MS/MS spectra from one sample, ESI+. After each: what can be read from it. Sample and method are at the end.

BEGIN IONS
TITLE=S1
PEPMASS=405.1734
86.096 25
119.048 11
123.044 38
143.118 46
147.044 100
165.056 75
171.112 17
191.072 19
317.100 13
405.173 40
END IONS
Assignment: Fragments with one fitting formula: 143.118 C7H15N2O+, 123.044 C7H7O2+, 86.096 C5H12N+. Often a marker: 86.096 (leucine or isoleucine immonium); isomers are possible. No confident formula. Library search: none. Elutes at 2.7 min.

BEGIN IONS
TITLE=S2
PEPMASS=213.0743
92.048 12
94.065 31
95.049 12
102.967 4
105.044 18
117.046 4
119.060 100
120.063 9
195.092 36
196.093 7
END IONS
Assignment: Fragments with one fitting formula: 119.060 C7H7N2+, 105.044 C6H5N2+, 94.065 C6H8N+. No confident formula. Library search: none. Elutes at 2.7 min.

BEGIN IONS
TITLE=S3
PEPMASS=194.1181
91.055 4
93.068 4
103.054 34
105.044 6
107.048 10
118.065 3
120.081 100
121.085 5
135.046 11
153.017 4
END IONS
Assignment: Tentatively Ethyl L-phenylalanate, CCOC(=O)C(N)Cc1ccccc1 (C11H15NO2, [M+H]+). Elutes at 2.7 min.
Candidates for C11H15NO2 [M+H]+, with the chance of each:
Ethyl L-phenylalanate, CCOC(=O)C(N)Cc1ccccc1, p=0.63
other, p=0.37
Annotated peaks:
120.081 = C8H10N+
107.048 = C7H7O+
103.054 = C8H7+

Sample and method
Source given for the study: food metagenome
MS platform: maXis
Extract: methanol
Strain: apple variety Granny
Time: day 13 of fermentation
Material: particulate matter from fermenting juice
Method: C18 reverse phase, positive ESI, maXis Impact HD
Latitude and longitude as deposited: 33.09 N, 116.64 W
Study: GFOP - Food - Plate1-26;28
Tags: Food, Global FoodOmics, GFOP, Beverage
